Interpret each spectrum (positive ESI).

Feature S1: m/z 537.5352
HIGH (> 33 %)	282.279 [C18H36NO+]
MID (8–33 %)	299.306 [C18H39N2O+] 281.295 [C18H37N2+]
LOW (≤ 8 %)	537.534 [precursor]
Annotation: Likely N-[2-(hexadecanoylamino)ethyl]hexadecanamide, CCCCCCCCCCCCCCCC(=O)NCCNC(=O)CCCCCCCCCCCCCCC or a close isomer (C34H68N2O2, [M+H]+). Elutes at 784 s.
Ranked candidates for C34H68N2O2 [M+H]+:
- N-[2-(hexadecanoylamino)ethyl]hexadecanamide, CCCCCCCCCCCCCCCC(=O)NCCNC(=O)CCCCCCCCCCCCCCC: 0.73
- 2-hexyl-N-[2-(2-hexyldecanoylamino)ethyl]decanamide, CCCCCCCCC(CCCCCC)C(=O)NCCNC(=O)C(CCCCCC)CCCCCCCC: 0.04
- none of these: 0.23

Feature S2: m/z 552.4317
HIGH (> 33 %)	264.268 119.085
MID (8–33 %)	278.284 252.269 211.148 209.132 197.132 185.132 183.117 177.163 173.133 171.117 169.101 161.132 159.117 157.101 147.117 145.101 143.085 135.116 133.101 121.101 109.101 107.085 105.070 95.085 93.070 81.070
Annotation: Small ions: 173.133 C13H17+, 171.117 C13H15+, 169.101 C13H13+, 161.132 C12H17+, 159.117 C12H15+, 157.101 C12H13+, 147.117 C11H15+, 145.101 C11H13+, 143.085 C11H11+, 135.116 C10H15+, 133.101 C10H13+, 121.101 C9H13+, 119.085 C9H11+, 109.101 C8H13+, 107.085 C8H11+, 105.070 C8H9+, 95.085 C7H11+, 93.070 C7H9+, 81.070 C6H9+. Formula candidates: C38H54N3+ (100% of fragment height). Elutes at 734 s.

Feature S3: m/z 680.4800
HIGH (> 33 %)	607.391 [C38H56O4P+ (C4H11N lost)] 551.328 [C34H48O4P+] 495.266 [C30H40O4P+] 439.203 [C26H32O4P+]
MID (8–33 %)	663.453 [C42H64O4P+ (NH3 lost)] 383.141 [C22H24O4P+] 327.078 [C18H16O4P+]
Annotation: Likely Tris(2,4-di-tert-butylphenyl)phosphate, CC(C)(C)c1ccc(OP(=O)(Oc2ccc(C(C)(C)C)cc2C(C)(C)C)Oc2ccc(C(C)(C)C)cc2C(C)(C)C)c(C(C)(C)C)c1 (C42H63O4P, [M+NH4]+). Elutes at 710 s.
Ranked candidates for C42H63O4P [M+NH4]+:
- Tris(2,4-di-tert-butylphenyl)phosphate, CC(C)(C)c1ccc(OP(=O)(Oc2ccc(C(C)(C)C)cc2C(C)(C)C)Oc2ccc(C(C)(C)C)cc2C(C)(C)C)c(C(C)(C)C)c1: 0.84
- none of these: 0.16

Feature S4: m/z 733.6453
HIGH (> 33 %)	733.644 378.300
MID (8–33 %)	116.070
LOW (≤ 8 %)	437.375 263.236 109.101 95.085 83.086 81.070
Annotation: Small ions: 116.070 C5H10NO2+, 109.101 C8H13+, 95.085 C7H11+, 83.086 C6H11+, 81.070 C6H9+. Formula candidates: C45H85N2O5+ (88% of fragment height). Elutes at 784 s.

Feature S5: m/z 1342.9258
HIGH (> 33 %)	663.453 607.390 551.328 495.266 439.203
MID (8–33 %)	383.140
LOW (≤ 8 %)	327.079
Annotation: The ion is C84H130NO8P2+. This ion alone may not settle the call. Much of the strong signal is not assigned to this ion. Elutes at 711 s.

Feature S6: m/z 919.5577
HIGH (> 33 %)	859.537 [C53H71N4O6+ (C2H4O2 lost)] 599.250 [C33H35N4O7+] 581.239 [C33H33N4O6+]
MID (8–33 %)	877.547 [C53H73N4O7+ (C2H2O lost)] 571.256 [C32H35N4O6+] 567.220
LOW (≤ 8 %)	641.257 570.246 [C34H36NO7+] 553.245 [C32H33N4O5+] 543.261 [C31H35N4O5+] 539.227 [C31H31N4O5+] 515.263 511.236 [C35H31N2O2+] 253.170 [C17H21N2+]
Annotation: Tentative composition C55H75N4O8+. Elutes at 725 s.

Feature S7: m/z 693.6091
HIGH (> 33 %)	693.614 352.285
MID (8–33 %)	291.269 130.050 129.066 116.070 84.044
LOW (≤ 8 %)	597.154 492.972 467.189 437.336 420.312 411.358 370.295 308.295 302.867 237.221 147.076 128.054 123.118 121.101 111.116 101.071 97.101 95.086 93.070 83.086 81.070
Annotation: Small ions: 147.076 C5H11N2O3+, 130.050 C5H8NO3+, 129.066 C5H9N2O2+, 121.101 C9H13+, 116.070 C5H10NO2+, 101.071 C4H9N2O+, 97.101 C7H13+, 95.086 C7H11+, 93.070 C7H9+, 84.044 C4H6NO+, 83.086 C6H11+, 81.070 C6H9+. Possible markers: 84.044 (glutamate or glutamine fragment). Elutes at 712 s.

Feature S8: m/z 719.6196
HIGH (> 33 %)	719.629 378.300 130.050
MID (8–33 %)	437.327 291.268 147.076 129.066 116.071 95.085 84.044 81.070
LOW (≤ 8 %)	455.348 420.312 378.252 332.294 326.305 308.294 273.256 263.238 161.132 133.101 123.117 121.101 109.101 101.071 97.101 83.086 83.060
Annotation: Small ions: 147.076 C5H11N2O3+, 133.101 C10H13+, 130.050 C5H8NO3+, 129.066 C5H9N2O2+, 121.101 C9H13+, 116.071 C5H10NO2+, 109.101 C8H13+, 101.071 C4H9N2O+, 97.101 C7H13+, 95.085 C7H11+, 84.044 C4H6NO+, 83.086 C6H11+, 83.060 C4H7N2+, 81.070 C6H9+. Possible markers: 84.044 (glutamate or glutamine fragment). Elutes at 712 s.

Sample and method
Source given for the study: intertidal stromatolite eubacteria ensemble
MS platform: Q Exactive
Preparation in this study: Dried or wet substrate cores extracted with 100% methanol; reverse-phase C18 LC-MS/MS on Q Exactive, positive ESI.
This injection: core depth: bottom; time: day 2; method: C18 reverse phase, positive ESI, Q Exactive; setting: Inflow of pool; extract: methanol (100%); material: stromatolite substrate core
Dataset: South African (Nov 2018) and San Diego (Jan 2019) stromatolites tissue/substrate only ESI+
